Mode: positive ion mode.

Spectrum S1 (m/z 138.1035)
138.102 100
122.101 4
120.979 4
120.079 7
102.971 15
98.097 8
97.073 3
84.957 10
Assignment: Likely formula C7H11N3 ([M+H]+, ion C7H12N3+). Observed at 10.0 min.

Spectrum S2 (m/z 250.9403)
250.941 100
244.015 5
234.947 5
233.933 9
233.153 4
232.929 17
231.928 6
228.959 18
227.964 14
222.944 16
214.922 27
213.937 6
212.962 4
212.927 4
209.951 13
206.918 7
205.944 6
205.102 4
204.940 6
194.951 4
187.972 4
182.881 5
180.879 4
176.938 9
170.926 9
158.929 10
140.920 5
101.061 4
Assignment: Tentative composition C4H5NaO7PS+. This scan alone may not settle the call. Observed at 10.0 min.

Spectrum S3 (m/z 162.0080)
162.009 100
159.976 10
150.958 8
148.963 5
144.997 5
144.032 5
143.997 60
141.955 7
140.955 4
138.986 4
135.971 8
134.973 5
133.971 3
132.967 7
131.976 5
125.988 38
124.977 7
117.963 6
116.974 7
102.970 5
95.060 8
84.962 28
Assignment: Likely inorganic or metal-containing ion. This scan alone may not settle the call. Observed at 10.0 min.

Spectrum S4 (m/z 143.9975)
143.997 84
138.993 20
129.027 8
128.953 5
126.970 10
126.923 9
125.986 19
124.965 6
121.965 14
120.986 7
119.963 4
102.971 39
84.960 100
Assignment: Likely inorganic or metal-containing ion. Observed at 10.0 min.

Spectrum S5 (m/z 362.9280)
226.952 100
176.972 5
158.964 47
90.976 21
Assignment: Likely inorganic or metal-containing ion. Observed at 9.9 min.

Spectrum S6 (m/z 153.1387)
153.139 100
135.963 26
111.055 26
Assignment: Composition C9H17N2+; not identified further. This scan alone may not settle the call. Observed at 9.9 min.

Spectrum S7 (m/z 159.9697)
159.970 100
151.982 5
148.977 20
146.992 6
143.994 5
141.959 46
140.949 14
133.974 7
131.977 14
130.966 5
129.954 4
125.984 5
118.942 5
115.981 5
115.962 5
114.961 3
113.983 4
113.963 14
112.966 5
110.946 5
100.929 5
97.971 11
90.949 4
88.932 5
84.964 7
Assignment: Likely inorganic or metal-containing ion. This scan alone may not settle the call. Observed at 10.0 min.

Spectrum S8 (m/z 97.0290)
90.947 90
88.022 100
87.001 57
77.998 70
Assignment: Tentative composition C5H5O2+. This scan alone may not settle the call. Observed at 10.0 min.

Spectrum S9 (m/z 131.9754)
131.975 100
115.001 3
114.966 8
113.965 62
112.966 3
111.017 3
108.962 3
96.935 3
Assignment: Likely inorganic or metal-containing ion. Observed at 10.0 min.

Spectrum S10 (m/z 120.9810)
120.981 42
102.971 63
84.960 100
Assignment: Precursor loses H2O to 102.971, 2 H2O to 84.960. Observed at 10.0 min.

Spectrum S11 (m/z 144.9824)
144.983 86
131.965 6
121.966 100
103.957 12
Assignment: Likely inorganic or metal-containing ion. Observed at 9.9 min.

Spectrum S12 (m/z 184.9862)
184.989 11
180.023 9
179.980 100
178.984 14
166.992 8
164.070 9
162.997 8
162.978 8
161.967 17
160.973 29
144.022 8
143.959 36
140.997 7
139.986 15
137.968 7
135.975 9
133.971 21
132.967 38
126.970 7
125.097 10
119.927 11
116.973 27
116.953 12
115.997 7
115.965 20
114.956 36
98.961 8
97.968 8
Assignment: Likely inorganic or metal-containing ion. Observed at 10.0 min.

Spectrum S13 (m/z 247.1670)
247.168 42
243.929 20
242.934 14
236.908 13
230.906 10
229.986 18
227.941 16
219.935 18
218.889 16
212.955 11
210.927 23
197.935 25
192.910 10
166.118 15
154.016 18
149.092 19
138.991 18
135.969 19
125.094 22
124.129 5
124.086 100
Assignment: Tentative composition C12H19N6+. This scan alone may not settle the call. Much of the strong signal is not assigned to this ion. Observed at 10.0 min.

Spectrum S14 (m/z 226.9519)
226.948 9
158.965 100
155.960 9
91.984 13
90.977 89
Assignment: Likely inorganic or metal-containing ion. Observed at 9.9 min.

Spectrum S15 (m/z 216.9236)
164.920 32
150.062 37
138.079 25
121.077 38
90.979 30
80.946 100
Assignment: Probably not a sample metabolite as such: salt cluster ion, C2H2O4ClNa4+. This scan alone may not settle the call. Observed at 9.9 min.

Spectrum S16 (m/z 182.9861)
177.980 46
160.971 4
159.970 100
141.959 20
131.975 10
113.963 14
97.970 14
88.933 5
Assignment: Likely inorganic or metal-containing ion. Observed at 10.0 min.

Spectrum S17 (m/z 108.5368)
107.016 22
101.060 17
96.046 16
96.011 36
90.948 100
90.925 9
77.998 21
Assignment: Likely inorganic or metal-containing ion. This scan alone may not settle the call. Observed at 10.0 min.

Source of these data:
Organism: Homo sapiens
Acquired on: maXis
Material: facial skin swab
Extract: ethanol-water 1:1
Clinical group: healthy
Method: C18 reverse phase, ESI positive, maXis
Dataset: Shiseido skin samples
